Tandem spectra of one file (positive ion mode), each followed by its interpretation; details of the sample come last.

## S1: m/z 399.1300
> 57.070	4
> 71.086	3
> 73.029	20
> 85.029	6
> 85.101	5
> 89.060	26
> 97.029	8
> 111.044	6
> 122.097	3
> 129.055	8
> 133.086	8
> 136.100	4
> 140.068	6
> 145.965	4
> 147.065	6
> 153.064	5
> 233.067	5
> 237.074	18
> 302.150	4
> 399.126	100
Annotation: Low-mass fragments fit 122.097 C8H12N+, 89.060 C4H9O2+, 85.101 C6H13+, 85.029 C4H5O2+, 73.029 C3H5O2+, 71.086 C5H11+, 57.070 C4H9+. No formula scored well. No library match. It comes off at 0.4 min.

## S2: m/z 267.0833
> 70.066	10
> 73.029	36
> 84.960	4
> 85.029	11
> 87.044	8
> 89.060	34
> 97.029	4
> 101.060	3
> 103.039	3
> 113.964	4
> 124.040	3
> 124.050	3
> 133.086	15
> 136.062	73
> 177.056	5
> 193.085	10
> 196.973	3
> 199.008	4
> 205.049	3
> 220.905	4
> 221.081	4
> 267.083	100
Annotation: Low-mass fragments fit 89.060 C4H9O2+, 87.044 C4H7O2+, 85.029 C4H5O2+, 73.029 C3H5O2+. No formula scored well. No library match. It comes off at 0.4 min.

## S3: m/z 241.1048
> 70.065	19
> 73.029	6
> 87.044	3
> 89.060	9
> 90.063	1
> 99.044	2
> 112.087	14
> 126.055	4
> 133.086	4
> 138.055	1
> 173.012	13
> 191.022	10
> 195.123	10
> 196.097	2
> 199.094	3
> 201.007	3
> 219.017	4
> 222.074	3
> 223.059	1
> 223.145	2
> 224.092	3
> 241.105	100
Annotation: Losses from the precursor: C2H2O to 199.094. Low-mass fragments fit 89.060 C4H9O2+, 87.044 C4H7O2+, 73.029 C3H5O2+, 70.065 C4H8N+. No formula scored well. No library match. It comes off at 0.5 min.

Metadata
Species: Homo sapiens
Acquired on: Q Exactive
Method: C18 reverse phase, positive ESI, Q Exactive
Extract: ethanol-water (9:1)
Material: oral cavity swab
Time: day 5
MassIVE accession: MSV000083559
